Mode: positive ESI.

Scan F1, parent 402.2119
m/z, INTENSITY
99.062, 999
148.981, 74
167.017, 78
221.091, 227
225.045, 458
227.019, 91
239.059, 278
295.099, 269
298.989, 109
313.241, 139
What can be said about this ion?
Likely siloxane background ion. This scan alone may not settle the call. RT 1107 s.

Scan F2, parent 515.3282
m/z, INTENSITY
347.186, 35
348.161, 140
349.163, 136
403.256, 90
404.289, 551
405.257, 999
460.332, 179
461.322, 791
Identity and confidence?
Best ion formula, uncertain: C31H48O4P+. This scan alone may not settle the call. RT 1108 s.

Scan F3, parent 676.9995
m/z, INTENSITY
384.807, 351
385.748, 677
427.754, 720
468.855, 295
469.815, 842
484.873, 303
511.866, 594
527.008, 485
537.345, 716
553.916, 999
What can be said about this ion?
Likely inorganic or metal-containing ion. RT 1108 s.

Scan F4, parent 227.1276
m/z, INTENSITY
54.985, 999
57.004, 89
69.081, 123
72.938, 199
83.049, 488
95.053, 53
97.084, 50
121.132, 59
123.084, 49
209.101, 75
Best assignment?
The ion is C12H19O4+. This scan alone may not settle the call. Some main peaks are unassigned, so the spectrum may be mixed. RT 1109 s.

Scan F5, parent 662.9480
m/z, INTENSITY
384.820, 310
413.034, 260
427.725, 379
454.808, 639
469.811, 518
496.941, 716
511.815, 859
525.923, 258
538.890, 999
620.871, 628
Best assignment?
Likely inorganic or metal-containing ion. RT 1109 s.

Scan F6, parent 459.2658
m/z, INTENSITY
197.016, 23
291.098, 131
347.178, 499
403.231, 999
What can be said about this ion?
Likely siloxane background ion. This scan alone may not settle the call. RT 1109 s.

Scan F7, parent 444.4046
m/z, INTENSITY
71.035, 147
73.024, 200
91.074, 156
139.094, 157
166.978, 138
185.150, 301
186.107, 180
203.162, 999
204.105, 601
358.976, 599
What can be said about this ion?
Best ion formula, uncertain: C26H54NO4+. Some main peaks are unassigned, so the spectrum may be mixed. RT 1109 s.

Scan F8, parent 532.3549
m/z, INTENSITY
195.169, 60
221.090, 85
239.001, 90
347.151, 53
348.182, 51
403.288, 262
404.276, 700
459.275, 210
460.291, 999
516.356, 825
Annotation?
Best ion formula, uncertain: C31H51NO4P+. Another ion of the same compound would help confirm this. RT 1109 s.

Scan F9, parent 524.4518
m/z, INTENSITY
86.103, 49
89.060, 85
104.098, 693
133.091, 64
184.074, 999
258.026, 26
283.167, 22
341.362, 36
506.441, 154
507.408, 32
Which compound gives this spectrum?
Neutral losses: H2O to 506.441. No confident formula. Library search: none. RT 1109 s.

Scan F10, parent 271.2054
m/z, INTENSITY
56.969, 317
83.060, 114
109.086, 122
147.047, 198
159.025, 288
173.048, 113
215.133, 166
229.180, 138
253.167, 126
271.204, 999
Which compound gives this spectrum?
No confident formula. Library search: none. RT 1109 s.

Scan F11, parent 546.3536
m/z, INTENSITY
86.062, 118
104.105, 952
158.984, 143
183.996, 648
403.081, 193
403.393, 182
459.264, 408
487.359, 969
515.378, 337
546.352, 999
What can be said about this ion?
Best ion formula, uncertain: C26H54NNaO7P+. RT 1110 s.

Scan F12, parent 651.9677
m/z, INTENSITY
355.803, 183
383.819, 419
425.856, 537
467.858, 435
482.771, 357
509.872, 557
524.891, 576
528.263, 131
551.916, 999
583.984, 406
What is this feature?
Likely inorganic or metal-containing ion. RT 1110 s.

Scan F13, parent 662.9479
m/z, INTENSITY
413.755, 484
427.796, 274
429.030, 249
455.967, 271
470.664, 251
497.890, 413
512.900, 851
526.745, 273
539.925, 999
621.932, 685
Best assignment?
Likely inorganic or metal-containing ion. RT 1110 s.

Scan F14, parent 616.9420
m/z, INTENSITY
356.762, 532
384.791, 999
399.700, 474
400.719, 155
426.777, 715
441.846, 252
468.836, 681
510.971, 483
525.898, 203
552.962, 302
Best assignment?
Likely inorganic or metal-containing ion. RT 1111 s.

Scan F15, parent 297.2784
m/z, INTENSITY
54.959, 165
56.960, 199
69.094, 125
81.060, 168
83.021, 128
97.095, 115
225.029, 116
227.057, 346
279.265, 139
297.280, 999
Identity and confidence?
No confident formula. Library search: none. RT 1111 s.

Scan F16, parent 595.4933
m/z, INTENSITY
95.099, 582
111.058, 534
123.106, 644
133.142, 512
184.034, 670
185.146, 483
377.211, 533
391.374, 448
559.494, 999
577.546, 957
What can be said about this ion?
Best ion formula, uncertain: C36H67O6+. RT 1111 s.

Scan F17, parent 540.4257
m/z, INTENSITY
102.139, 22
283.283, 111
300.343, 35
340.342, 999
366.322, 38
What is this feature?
Best ion formula, uncertain: C31H58NO6+. This scan alone may not settle the call. RT 1111 s.

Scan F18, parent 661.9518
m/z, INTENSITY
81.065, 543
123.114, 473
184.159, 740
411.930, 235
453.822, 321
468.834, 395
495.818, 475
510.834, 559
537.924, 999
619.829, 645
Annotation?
Likely inorganic or metal-containing ion. RT 1111 s.

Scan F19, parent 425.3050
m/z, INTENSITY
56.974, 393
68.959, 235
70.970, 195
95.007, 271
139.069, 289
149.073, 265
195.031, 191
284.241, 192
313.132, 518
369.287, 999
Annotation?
The ion is C28H41O3+. This scan alone may not settle the call. Some main peaks are unassigned, so the spectrum may be mixed. RT 1111 s.

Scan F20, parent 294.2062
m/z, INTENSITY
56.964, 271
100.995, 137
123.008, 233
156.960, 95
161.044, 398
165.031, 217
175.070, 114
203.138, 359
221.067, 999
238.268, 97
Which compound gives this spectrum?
Best ion formula, uncertain: C17H28NO3+. Some main peaks are unassigned, so the spectrum may be mixed. RT 1111 s.

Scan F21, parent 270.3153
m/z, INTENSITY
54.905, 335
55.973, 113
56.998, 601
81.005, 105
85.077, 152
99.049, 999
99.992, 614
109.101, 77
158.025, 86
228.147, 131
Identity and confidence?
Best ion formula, uncertain: C18H40N+. Some main peaks are unassigned, so the spectrum may be mixed. RT 1111 s.

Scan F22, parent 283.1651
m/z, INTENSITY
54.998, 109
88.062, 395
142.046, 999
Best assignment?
Best ion formula, uncertain: C14H23N2O4+. This scan alone may not settle the call. Some main peaks are unassigned, so the spectrum may be mixed. RT 1111 s.

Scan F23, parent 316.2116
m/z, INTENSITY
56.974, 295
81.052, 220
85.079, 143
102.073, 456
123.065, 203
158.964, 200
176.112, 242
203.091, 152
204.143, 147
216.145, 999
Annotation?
Best ion formula, uncertain: C16H30NO5+. Some main peaks are unassigned, so the spectrum may be mixed. RT 1112 s.

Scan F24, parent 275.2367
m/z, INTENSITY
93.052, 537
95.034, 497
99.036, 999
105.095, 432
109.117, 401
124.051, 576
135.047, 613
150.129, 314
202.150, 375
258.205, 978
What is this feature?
Best ion formula, uncertain: C19H31O+. This scan alone may not settle the call. Some main peaks are unassigned, so the spectrum may be mixed. RT 1112 s.

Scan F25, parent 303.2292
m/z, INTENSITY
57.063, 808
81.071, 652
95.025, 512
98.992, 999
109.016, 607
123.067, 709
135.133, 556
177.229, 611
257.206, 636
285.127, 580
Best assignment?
No confident formula. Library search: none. RT 1112 s.

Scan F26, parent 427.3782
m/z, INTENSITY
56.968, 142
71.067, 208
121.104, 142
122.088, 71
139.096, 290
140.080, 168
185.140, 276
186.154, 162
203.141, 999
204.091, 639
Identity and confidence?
The ion is C26H51O4+. This scan alone may not settle the call. Some main peaks are unassigned, so the spectrum may be mixed. RT 1112 s.

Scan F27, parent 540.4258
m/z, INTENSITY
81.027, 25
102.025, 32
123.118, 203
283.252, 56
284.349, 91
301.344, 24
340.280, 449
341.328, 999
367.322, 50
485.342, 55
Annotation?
Best ion formula, uncertain: C31H58NO6+. RT 1112 s.

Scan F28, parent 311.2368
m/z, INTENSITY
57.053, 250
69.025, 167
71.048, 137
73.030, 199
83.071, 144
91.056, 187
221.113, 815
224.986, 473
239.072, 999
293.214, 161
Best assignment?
Best ion formula, uncertain: C22H31O+. This spectrum alone may not be enough to confirm it. Some main peaks are unassigned, so the spectrum may be mixed. RT 1112 s.

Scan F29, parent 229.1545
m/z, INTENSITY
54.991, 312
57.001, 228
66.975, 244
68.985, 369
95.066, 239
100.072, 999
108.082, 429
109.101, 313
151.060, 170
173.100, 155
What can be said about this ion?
Best ion formula, uncertain: C11H21N2O3+. This scan alone may not settle the call. Some main peaks are unassigned, so the spectrum may be mixed. RT 1113 s.

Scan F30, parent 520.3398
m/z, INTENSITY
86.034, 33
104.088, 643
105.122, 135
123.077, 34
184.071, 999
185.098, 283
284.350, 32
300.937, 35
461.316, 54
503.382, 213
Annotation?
Best ion formula, uncertain: C26H51NO7P+. RT 1113 s.

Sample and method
Organism: Homo sapiens
Instrument: Orbitrap Eclipse
Preparation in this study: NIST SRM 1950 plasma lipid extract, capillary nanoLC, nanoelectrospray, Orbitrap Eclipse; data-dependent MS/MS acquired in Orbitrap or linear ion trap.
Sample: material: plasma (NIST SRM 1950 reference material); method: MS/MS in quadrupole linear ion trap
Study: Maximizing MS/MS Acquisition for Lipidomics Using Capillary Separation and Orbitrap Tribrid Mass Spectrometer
